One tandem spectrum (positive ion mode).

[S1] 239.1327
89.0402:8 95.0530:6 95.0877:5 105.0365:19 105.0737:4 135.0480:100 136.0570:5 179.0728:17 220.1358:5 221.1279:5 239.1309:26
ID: Ranked ion formulas (unconfirmed): C10H23O4S+ (73% of fragment height). tR 2.9 min.

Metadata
Organism: Homo sapiens
Acquired on: maXis
Preparation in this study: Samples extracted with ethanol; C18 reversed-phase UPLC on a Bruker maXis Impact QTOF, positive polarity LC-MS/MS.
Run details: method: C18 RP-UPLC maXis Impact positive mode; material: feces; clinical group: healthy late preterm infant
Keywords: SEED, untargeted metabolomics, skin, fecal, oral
